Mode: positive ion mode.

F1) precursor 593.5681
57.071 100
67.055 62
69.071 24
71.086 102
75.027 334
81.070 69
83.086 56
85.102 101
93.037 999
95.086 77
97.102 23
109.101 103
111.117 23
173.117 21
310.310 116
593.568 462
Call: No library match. Formula candidates: C39H77OS+ 0.33. Small ions: 109.101 C8H13+, 95.086 C7H11+, 85.102 C6H13+, 83.086 C6H11+, 81.070 C6H9+, 71.086 C5H11+, 67.055 C5H7+, 57.071 C4H9+. Eluted at 1730 s.

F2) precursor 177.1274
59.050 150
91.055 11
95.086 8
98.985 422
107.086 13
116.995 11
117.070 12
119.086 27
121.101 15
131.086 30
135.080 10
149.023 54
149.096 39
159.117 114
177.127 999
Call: Composition C12H17O+; not identified further. Eluted at 1732 s.

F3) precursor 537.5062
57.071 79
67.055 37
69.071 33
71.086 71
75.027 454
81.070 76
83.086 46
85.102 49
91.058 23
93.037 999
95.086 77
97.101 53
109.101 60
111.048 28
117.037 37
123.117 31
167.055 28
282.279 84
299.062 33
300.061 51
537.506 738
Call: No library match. Formula candidates: C35H69OS+ 0.49. Small ions: 109.101 C8H13+, 97.101 C7H13+, 95.086 C7H11+, 81.070 C6H9+, 71.086 C5H11+, 57.071 C4H9+. Eluted at 1733 s.

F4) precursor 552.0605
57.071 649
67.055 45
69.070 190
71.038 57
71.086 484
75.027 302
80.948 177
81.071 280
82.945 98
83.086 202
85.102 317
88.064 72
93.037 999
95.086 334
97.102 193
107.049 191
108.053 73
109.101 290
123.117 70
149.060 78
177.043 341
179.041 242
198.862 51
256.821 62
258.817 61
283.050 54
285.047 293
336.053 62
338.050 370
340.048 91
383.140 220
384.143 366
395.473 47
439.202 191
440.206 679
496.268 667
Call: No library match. No confident formula. Small ions: 123.117 C9H15+, 109.101 C8H13+, 107.049 C7H7O+, 97.102 C7H13+, 95.086 C7H11+, 85.102 C6H13+, 83.086 C6H11+, 81.071 C6H9+, 71.086 C5H11+, 69.070 C5H9+, 57.071 C4H9+. Eluted at 1733 s.

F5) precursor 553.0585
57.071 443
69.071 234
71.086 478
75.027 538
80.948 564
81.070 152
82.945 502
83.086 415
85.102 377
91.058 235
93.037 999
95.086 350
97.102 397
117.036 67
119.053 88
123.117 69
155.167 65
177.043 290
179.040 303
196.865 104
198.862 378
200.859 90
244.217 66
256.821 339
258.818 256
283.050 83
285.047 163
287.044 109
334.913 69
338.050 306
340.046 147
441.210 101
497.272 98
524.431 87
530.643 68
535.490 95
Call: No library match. No confident formula. Small ions: 123.117 C9H15+, 97.102 C7H13+, 95.086 C7H11+, 85.102 C6H13+, 83.086 C6H11+, 81.070 C6H9+, 71.086 C5H11+, 69.071 C5H9+, 57.071 C4H9+. Eluted at 1733 s.

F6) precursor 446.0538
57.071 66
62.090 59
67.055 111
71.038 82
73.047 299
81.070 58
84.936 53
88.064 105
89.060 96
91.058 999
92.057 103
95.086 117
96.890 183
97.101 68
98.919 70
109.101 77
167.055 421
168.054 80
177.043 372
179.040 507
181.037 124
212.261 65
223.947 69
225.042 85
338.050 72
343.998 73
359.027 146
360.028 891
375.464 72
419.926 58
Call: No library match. Formula candidates: C20H16NO9S+ 0.22. Small ions: 109.101 C8H13+, 97.101 C7H13+, 95.086 C7H11+, 89.060 C4H9O2+, 81.070 C6H9+, 67.055 C5H7+, 57.071 C4H9+. Eluted at 1735 s.

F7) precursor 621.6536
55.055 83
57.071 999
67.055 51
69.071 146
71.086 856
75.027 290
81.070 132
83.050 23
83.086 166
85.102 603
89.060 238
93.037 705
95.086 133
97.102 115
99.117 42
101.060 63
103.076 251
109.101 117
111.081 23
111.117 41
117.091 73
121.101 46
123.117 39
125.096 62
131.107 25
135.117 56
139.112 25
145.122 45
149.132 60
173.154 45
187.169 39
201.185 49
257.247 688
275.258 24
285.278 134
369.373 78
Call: Ion C42H85O2+, likely [M+H]+ of C42H84O2; structure open. Class: Fatty Acyls. Estimated probability 0.73. Eluted at 1736 s.
Annotated peaks: 55.055 = C4H7+ | 57.071 = C4H9+ | 67.055 = C5H7+ | 69.071 = C5H9+ | 71.086 = C5H11+ | 81.070 = C6H9+ | 83.086 = C6H11+ | 85.102 = C6H13+ | 95.086 = C7H11+ | 97.102 = C7H13+ | 99.117 = C7H15+ | 101.060 = C5H9O2+ | 103.076 = C5H11O2+ | 109.101 = C8H13+ | 111.117 = C8H15+ | 117.091 = C6H13O2+ | 121.101 = C9H13+ | 125.096 = C8H13O+ | 135.117 = C10H15+ | 145.122 = C8H17O2+ | 149.132 = C11H17+ | 173.154 = C10H21O2+ | 201.185 = C12H25O2+ | 257.247 = C16H33O2+ | 369.373 = C24H49O2+

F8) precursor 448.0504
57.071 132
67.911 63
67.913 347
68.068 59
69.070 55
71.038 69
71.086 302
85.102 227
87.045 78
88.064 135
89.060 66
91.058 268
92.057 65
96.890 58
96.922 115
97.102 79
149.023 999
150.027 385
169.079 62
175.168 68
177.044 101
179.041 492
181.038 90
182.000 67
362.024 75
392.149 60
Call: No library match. No confident formula. Small ions: 97.102 C7H13+, 89.060 C4H9O2+, 87.045 C4H7O2+, 85.102 C6H13+, 71.086 C5H11+, 69.070 C5H9+, 57.071 C4H9+. Eluted at 1736 s.

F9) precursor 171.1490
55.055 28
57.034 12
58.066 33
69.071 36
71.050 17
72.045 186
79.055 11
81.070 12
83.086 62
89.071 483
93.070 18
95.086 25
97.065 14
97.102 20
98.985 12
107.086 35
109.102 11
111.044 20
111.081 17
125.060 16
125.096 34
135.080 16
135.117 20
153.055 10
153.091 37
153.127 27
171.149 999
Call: [M+H]+ of C9H18N2O; a weak lead is 3-Cyclohexyl-1,1-dimethylurea, CN(C)C(=O)NC1CCCCC1 or something close to it. Estimated probability 0.55. Eluted at 1739 s.
Candidates for C9H18N2O [M+H]+, with the chance of each: 0.31 3-Cyclohexyl-1,1-dimethylurea, CN(C)C(=O)NC1CCCCC1 | 0.69 none of these
Annotated peaks: 55.055 = C4H7+ | 58.066 = C3H8N+ | 69.071 = C5H9+ | 72.045 = C3H6NO+ (loss of C6H13N) | 83.086 = C6H11+ (loss of C3H8N2O) | 89.071 = C3H9N2O+ (loss of C6H10) | 95.086 = C7H11+ (loss of C2H8N2O) | 97.102 = C7H13+ (loss of C2H6N2O) | 107.086 = C8H11+ (loss of CH8N2O) | 125.096 = C8H13O+ (loss of CH6N2) | 171.149 = precursor

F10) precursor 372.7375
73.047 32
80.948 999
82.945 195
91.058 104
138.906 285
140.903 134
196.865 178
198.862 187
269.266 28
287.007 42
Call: Reads as inorganic or metal-containing ion. Estimated probability 0.80. Eluted at 1739 s.

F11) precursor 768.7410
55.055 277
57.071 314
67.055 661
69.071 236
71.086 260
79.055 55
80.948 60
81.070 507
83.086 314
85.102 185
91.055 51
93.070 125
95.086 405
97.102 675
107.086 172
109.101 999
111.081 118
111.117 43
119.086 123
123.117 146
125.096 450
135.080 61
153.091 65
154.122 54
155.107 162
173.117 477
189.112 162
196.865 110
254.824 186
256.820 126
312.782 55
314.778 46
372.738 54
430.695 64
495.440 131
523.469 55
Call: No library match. No confident formula. Small ions: 125.096 C8H13O+, 123.117 C9H15+, 119.086 C9H11+, 111.081 C7H11O+, 109.101 C8H13+, 107.086 C8H11+, 97.102 C7H13+, 95.086 C7H11+, 93.070 C7H9+, 91.055 C7H7+, 85.102 C6H13+, 83.086 C6H11+, 81.070 C6H9+, 79.055 C6H7+, 71.086 C5H11+, 69.071 C5H9+, 67.055 C5H7+, 57.071 C4H9+, 55.055 C4H7+. Eluted at 1739 s.

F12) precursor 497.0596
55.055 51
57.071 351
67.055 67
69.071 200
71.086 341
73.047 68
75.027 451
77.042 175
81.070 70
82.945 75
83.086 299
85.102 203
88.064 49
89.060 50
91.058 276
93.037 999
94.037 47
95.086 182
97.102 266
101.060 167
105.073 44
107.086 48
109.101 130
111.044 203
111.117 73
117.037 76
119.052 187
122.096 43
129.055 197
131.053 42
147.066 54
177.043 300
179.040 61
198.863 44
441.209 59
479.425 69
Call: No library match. No confident formula. Small ions: 129.055 C6H9O3+, 111.117 C8H15+, 111.044 C6H7O2+, 109.101 C8H13+, 101.060 C5H9O2+, 97.102 C7H13+, 95.086 C7H11+, 89.060 C4H9O2+, 85.102 C6H13+, 83.086 C6H11+, 81.070 C6H9+, 71.086 C5H11+, 69.071 C5H9+, 67.055 C5H7+, 57.071 C4H9+, 55.055 C4H7+. Eluted at 1742 s.

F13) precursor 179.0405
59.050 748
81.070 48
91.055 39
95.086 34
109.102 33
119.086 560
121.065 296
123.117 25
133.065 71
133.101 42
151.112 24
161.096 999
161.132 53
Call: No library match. No confident formula. Eluted at 1742 s.

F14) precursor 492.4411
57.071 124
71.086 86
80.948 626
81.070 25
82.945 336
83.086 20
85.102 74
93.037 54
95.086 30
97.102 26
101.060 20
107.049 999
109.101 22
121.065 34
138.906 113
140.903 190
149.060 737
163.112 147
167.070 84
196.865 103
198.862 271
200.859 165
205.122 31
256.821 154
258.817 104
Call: Ion C31H58NO3+, likely [M+NH4]+ of C31H54O3; structure open. Some main peaks are unassigned, so the spectrum may be mixed. Eluted at 1742 s.

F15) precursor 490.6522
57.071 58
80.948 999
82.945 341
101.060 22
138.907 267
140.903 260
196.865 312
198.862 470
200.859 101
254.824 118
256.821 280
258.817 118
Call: Reads as inorganic or metal-containing ion. Estimated probability 0.80. Eluted at 1742 s.

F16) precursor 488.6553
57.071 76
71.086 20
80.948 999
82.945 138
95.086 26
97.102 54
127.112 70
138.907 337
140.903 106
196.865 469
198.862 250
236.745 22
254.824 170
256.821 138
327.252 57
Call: Reads as inorganic or metal-containing ion. Estimated probability 0.80. Eluted at 1743 s.

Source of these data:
Mass spectrometer: Q Exactive
Sample: run type: blank
Data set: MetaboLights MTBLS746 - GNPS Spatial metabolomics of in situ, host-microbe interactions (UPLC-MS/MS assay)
